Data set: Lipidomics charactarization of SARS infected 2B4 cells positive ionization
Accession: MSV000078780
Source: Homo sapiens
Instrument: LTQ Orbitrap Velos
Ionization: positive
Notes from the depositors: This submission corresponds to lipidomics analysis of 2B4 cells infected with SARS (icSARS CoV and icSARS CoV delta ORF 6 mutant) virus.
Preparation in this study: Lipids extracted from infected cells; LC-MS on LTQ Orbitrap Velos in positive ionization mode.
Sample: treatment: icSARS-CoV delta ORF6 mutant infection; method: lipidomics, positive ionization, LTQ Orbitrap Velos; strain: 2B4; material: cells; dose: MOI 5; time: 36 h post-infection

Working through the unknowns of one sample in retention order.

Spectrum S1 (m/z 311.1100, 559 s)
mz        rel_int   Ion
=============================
237.1119  100       C13H17O4+ loss of C2H2O3
209.1170  52        C12H17O3+ loss of C3H2O4
255.1230  17        C13H19O5+ loss of C2O2
147.0440  7         C9H7O2+ loss of C6H12O5
293.1753  6
165.0908  4
Assignment: C15H19O7+; most likely C15H18O7 as [M+H]+. No structure assigned. A better scan would help confirm this.

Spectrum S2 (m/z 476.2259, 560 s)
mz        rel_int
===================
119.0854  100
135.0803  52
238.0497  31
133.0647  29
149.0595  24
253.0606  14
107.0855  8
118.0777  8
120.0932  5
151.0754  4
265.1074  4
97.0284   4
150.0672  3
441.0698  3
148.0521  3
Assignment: Ranked ion formulas (unconfirmed): C25H34NO8+ 0.74. If C25H34NO8+: fragment formulas: 265.1074 C14H17O5+, 238.0497 C14H8NO3+, 151.0754 C9H11O2+, 149.0595 C9H9O2+, 135.0803 C9H11O+, 133.0647 C9H9O+, 119.0854 C9H11+, 107.0855 C8H11+.

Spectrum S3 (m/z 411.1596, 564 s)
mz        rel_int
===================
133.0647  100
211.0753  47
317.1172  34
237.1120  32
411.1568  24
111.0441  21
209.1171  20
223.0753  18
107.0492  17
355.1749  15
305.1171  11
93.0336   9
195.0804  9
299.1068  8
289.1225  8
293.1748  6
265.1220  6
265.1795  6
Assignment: Ranked ion formulas (unconfirmed): C24H27O4S+ 0.19; C27H23O4+ 0.10. Small ions: 111.0441 C6H7O2+, 107.0492 C7H7O+, 93.0336 C6H5O+.

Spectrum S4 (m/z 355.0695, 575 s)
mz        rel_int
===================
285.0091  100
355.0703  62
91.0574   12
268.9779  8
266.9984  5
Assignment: Likely siloxane background ion.

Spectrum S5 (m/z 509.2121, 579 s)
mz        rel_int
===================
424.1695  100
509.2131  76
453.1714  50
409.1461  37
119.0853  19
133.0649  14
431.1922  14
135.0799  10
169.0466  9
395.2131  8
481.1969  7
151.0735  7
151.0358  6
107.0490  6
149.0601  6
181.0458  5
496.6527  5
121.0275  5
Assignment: Small ions: 119.0853 C9H11+, 107.0490 C7H7O+.

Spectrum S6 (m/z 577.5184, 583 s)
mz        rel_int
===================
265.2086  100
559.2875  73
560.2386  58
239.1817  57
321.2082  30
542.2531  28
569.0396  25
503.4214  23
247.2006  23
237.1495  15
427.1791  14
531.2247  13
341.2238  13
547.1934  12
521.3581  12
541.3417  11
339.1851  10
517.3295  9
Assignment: Composition C37H69O4+; not identified further. A better scan would help confirm this. Much of the strong signal is not assigned to this ion.

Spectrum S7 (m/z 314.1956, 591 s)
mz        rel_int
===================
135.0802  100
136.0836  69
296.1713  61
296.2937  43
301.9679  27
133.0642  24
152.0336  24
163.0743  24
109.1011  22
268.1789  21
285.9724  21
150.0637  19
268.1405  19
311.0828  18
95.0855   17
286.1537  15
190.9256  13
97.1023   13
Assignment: Small ions: 135.0802 C9H11O+, 109.1011 C8H13+, 95.0855 C7H11+.

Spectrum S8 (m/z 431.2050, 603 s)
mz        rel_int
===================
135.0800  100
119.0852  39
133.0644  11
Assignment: Ranked ion formulas (unconfirmed): C24H31O7+ 0.84. Top candidate: [M+H]+ of C24H30O7. If C24H31O7+: fragments: 135.0800 C9H11O+, 133.0644 C9H9O+, 119.0852 C9H11+.

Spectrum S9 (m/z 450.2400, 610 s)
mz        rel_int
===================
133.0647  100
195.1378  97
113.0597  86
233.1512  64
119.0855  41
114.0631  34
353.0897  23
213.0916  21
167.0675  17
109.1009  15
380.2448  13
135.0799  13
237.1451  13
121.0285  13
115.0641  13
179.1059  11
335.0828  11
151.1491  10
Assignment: Small ions: 119.0855 C9H11+, 113.0597 C6H9O2+, 109.1009 C8H13+.

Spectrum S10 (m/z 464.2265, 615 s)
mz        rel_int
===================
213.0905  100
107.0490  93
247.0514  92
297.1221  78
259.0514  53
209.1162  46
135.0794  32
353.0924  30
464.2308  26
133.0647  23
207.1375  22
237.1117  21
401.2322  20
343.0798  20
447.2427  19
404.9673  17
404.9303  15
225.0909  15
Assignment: Ion formula probably C24H34NO8+.

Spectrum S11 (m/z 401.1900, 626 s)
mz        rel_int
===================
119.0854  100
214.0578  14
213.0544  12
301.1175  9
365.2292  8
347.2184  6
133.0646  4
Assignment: Ranked ion formulas (unconfirmed): C18H29N2O8+ 0.28. Small ions: 119.0854 C9H11+.

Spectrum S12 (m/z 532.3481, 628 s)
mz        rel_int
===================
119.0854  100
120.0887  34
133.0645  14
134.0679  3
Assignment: Small ions: 119.0854 C9H11+.

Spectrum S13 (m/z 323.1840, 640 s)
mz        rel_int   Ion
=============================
323.1853  100       precursor
163.1116  58        C11H15O+ loss of C7H12O4
267.1225  17        C14H19O5+ loss of C4H8
161.0807  16        C7H13O4+ loss of C11H14O
149.0601  10        C9H9O2+ loss of C9H18O3
101.0599  7         C5H9O2+
104.0366  5
95.9013   5
248.0684  5
271.3131  4
Assignment: Ion formula probably C18H27O5+.

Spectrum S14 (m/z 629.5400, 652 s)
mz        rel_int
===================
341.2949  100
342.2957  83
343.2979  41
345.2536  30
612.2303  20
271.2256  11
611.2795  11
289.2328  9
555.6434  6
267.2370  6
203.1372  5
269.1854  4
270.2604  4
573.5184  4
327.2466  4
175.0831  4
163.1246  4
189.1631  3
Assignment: Ion formula probably C41H71O4+. The selected precursor is its M+2 isotope peak.

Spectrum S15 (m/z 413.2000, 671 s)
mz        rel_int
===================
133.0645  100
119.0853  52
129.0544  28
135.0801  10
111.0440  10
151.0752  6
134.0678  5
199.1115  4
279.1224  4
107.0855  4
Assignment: Ranked ion formulas (unconfirmed): C17H33O11+ 0.77. Top candidate: [M+H]+ of C17H32O11. If C17H33O11+: assigned ions: 151.0752 C9H11O2+, 135.0801 C9H11O+, 133.0645 C9H9O+, 129.0544 C6H9O3+, 119.0853 C9H11+, 111.0440 C6H7O2+.

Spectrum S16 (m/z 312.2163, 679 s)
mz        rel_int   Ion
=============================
165.0544  100       C9H9O3+ loss of C8H21NO
267.1953  37        C16H27O3+ loss of CH3NO
183.0652  28        C9H11O4+ loss of C8H19N
165.1276  15        C11H17O+ loss of C6H13NO3
123.0439  10        C7H7O2+ loss of C10H23NO2
277.1776  8
203.1053  8
161.0965  7         C11H13O+ loss of C6H17NO3
239.1281  7         C13H19O4+ loss of C4H11N
249.1839  6         C16H25O2+ loss of CH5NO2
259.1667  5
203.0313  5
168.0081  4
309.1499  4
114.0802  3
Assignment: C17H30NO4+; most likely C17H26O4 as [M+NH4]+. No structure assigned.

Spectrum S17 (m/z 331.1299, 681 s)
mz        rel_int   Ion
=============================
175.0153  100       C6H8O4P+ loss of C9H16O2
331.1300  36        precursor
275.0675  16        C11H16O6P+ loss of C4H8
231.0777  15        C10H16O4P+ loss of C5H8O2
227.0465  8         C10H12O4P+ loss of C5H12O2
101.0597  7         C5H9O2+
108.0443  4
Assignment: Ion formula probably C15H24O6P+.
Ranked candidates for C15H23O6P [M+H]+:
CCCCOP(=O)(OCC1(CO)COC1)Oc1ccccc1 (in silico) (15%)
none of these (85%)

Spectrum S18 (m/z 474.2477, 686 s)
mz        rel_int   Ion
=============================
133.0645  100       C9H9O+
119.0854  27        C9H11+
151.0751  18        C9H11O2+
150.0674  11        C9H10O2+•
193.0866  5         C11H13O3+
98.0362   4
135.0801  4         C9H11O+
148.0517  4
Assignment: Ion formula probably C26H36NO7+. A better scan would help confirm this.

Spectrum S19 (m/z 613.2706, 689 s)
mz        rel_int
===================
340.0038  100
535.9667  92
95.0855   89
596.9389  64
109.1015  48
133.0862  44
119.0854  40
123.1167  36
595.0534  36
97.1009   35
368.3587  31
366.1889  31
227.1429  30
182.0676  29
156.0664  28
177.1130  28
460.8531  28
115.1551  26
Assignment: Small ions: 133.0862 C6H13O3+, 123.1167 C9H15+, 119.0854 C9H11+, 109.1015 C8H13+, 97.1009 C7H13+, 95.0855 C7H11+. Commonly read as 133.0862 (polyethylene glycol unit), though other structures fit.

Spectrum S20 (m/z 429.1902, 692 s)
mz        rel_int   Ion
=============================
133.1011  100       C10H13+
133.0647  67        C9H9O+
119.0855  57        C9H11+
355.2004  20
319.2234  9
359.0287  5
341.0164  3
Assignment: Ion formula probably C24H29O7+.

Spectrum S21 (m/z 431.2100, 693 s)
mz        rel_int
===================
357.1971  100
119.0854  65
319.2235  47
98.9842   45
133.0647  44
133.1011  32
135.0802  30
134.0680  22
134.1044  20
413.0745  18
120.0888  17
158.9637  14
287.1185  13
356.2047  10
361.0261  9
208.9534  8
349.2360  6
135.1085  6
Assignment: Small ions: 133.1011 C10H13+, 119.0854 C9H11+.

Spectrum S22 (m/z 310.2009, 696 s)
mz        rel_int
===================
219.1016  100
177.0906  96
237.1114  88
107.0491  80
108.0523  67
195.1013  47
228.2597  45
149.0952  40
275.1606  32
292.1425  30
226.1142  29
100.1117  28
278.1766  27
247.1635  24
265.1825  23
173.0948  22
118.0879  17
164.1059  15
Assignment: Composition C17H28NO4+; not identified further.

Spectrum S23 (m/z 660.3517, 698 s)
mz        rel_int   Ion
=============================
135.0802  100       C9H11O+
209.1168  96        C12H17O3+
191.1065  88        C12H15O2+
173.0961  54        C12H13O+
325.1802  39        C21H25O3+
493.2576  36        C30H37O6+ loss of C9H13NO2
475.2481  23        C30H35O5+ loss of C9H15NO3
101.0595  5         C5H9O2+
145.8840  4
252.7433  4
148.8178  4
290.9845  3
212.8440  3
298.2258  3
Assignment: [M+NH4]+ of C39H46O8, probably CC(C)(c1ccc(OCC(O)CO)cc1)c1ccc(OCC(O)COc2ccc(C(C)(C)c3ccc(OCC4CO4)cc3)cc2)cc1. Likely class: Benzene and substituted derivatives.
Ranked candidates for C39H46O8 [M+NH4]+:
CC(C)(c1ccc(OCC(O)CO)cc1)c1ccc(OCC(O)COc2ccc(C(C)(C)c3ccc(OCC4CO4)cc3)cc2)cc1 (77%)
none of these (23%)

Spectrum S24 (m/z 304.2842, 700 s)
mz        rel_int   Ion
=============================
304.2845  100       precursor
286.2739  16        C17H36NO2+ loss of H2O
106.0863  9         C4H12NO2+ loss of C13H26O
122.0810  4         C4H12NO3+ loss of C13H26
256.2632  4         C16H34NO+ loss of CH4O2
118.0862  3         C5H12NO2+ loss of C12H26O
120.0655  2         C4H10NO3+ loss of C13H28
138.0549  1
97.1011   1         C7H13+
257.2670  1
111.1168  1         C8H15+ loss of C9H23NO3
121.0686  1
198.1935  1
Assignment: Tentatively N,N-bis(2-hydroxyethyl)tridecan-1-amine oxide, CCCCCCCCCCCCC[N+]([O-])(CCO)CCO or a related isomer (C17H37NO3, [M+H]+).
Ranked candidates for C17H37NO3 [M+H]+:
N,N-bis(2-hydroxyethyl)tridecan-1-amine oxide, CCCCCCCCCCCCC[N+]([O-])(CCO)CCO (68%)
none of these (32%)

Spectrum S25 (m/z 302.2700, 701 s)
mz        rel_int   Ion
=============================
302.2686  100       precursor
120.0654  24        C4H10NO3+ loss of C13H26
197.1898  14        C13H25O+ loss of C4H11NO2
256.2632  9         C16H34NO+ loss of CH2O2
284.2585  2         C17H34NO2+ loss of H2O
102.0550  2         C4H8NO2+
284.1730  1
Assignment: Ion formula probably C17H36NO3+.
